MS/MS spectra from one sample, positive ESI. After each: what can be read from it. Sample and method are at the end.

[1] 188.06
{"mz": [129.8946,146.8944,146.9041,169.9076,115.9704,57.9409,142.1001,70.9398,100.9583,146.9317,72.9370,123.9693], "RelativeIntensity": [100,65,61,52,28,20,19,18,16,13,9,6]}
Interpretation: Reads as inorganic or metal-containing ion. Estimated probability 0.80. Retention time: 133 s.

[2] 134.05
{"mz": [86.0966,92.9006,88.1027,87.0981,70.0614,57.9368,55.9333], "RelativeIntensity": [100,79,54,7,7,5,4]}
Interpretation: Reads as inorganic or metal-containing ion. This scan alone may not settle the call. Estimated probability 0.78. Retention time: 134 s.

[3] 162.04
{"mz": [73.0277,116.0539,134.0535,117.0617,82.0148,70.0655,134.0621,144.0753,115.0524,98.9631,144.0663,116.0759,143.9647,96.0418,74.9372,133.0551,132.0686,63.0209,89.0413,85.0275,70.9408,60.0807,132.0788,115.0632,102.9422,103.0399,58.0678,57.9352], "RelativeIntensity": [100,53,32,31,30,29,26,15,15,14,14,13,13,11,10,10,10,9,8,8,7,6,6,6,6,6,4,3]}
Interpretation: No confident match or formula. Retention time: 133 s.

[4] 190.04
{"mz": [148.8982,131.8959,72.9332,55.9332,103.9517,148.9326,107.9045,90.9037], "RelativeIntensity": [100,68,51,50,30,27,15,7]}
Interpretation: Reads as inorganic or metal-containing ion. Estimated probability 0.80. Retention time: 134 s.

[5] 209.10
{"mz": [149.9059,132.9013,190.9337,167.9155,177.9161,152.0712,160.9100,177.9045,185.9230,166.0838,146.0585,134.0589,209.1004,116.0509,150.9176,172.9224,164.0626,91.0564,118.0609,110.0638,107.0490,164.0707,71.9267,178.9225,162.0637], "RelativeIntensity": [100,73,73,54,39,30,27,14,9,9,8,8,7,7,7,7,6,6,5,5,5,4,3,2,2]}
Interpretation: Reads as inorganic or metal-containing ion. Estimated probability 0.80. Retention time: 133 s.

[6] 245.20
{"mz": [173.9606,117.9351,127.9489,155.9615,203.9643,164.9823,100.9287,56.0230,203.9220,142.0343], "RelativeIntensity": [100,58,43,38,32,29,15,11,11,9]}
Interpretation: Reads as inorganic or metal-containing ion. This scan alone may not settle the call. Estimated probability 0.78. Retention time: 133 s.

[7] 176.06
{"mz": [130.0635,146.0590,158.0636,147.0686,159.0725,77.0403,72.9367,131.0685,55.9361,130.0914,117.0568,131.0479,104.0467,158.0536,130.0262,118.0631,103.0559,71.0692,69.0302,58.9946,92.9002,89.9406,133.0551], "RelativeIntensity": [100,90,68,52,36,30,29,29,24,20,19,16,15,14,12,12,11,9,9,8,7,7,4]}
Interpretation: Reads as inorganic or metal-containing ion. This scan alone may not settle the call. Estimated probability 0.78. Retention time: 133 s.

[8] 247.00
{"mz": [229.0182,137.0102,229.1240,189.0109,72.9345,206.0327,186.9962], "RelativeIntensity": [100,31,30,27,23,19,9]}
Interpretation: Reads as inorganic or metal-containing ion. This scan alone may not settle the call. Estimated probability 0.78. Retention time: 133 s.

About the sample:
Species: Mus musculus
MS platform: ABI Sciex 5600 TripleTOF
Preparation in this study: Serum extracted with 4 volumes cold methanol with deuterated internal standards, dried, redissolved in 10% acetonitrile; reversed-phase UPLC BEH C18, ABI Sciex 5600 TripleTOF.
Material: serum
Genotype: wild type
Treatment: PCB126
Data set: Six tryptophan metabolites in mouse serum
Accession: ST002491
